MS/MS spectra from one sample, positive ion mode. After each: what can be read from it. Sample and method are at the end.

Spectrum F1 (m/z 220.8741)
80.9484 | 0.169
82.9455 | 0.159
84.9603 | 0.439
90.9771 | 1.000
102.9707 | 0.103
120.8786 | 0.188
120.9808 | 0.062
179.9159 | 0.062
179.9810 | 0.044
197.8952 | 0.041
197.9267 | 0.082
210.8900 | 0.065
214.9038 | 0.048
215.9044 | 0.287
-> Reads as inorganic or metal-containing ion. (p = 0.80). Retention 0.6 min.

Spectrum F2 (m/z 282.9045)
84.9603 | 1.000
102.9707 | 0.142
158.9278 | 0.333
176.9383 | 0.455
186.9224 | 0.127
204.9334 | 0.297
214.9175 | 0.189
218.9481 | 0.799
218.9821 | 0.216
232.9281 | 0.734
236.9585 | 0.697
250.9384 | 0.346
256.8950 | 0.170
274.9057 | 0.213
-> Reads as inorganic or metal-containing ion. (p = 0.80). Retention 0.5 min.

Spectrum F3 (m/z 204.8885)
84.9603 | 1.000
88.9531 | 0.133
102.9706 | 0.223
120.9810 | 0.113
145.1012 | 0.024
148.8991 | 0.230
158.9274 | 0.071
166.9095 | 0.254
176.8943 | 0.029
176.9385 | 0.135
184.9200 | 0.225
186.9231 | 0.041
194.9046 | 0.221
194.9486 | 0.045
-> Reads as inorganic or metal-containing ion. (p = 0.80). Retention 0.5 min.

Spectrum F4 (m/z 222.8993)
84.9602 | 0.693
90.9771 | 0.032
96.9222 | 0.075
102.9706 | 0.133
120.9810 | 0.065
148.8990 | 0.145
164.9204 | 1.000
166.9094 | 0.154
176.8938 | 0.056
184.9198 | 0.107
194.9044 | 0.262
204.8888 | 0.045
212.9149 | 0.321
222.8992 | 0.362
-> Reads as inorganic or metal-containing ion. (p = 0.80). Retention 0.6 min.

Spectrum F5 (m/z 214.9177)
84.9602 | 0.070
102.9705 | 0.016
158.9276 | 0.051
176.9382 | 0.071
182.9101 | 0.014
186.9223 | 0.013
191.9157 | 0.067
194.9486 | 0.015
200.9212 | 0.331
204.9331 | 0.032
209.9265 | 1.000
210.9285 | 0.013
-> Reads as inorganic or metal-containing ion. (p = 0.80). Retention 0.6 min.

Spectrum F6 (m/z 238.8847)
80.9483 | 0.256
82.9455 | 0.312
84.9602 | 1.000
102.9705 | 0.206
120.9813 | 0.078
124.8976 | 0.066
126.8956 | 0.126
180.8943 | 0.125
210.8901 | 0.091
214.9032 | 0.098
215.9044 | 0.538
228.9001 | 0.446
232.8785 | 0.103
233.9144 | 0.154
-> Reads as inorganic or metal-containing ion. (p = 0.80). Retention 0.6 min.

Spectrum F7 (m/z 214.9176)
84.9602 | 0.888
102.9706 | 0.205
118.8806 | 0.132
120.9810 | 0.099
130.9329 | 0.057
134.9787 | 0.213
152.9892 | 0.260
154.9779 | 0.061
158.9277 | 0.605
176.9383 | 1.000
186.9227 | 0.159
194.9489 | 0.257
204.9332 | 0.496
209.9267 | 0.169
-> Reads as inorganic or metal-containing ion. (p = 0.80). Retention 0.7 min.

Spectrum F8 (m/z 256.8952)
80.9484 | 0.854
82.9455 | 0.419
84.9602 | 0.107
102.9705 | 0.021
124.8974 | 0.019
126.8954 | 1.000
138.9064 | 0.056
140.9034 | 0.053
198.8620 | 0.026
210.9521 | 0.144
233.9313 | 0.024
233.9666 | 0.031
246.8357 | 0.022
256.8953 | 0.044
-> Reads as inorganic or metal-containing ion. (p = 0.80). Retention 0.6 min.

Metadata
Source given for the study: environmental samples
Instrument: Q Exactive
Study design: Coastal seawater samples from Algoa Bay, South Africa, collected in 2019, were extracted and profiled by untargeted LC-MS/MS to characterise dissolved organic matter. Runs include DOM samples, Green and Salty sample groups, blanks and pooled QCs.
Preparation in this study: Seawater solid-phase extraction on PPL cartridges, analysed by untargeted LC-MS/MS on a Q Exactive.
Extract: PPL solid-phase extraction
Material: coastal sea water DOM
Title: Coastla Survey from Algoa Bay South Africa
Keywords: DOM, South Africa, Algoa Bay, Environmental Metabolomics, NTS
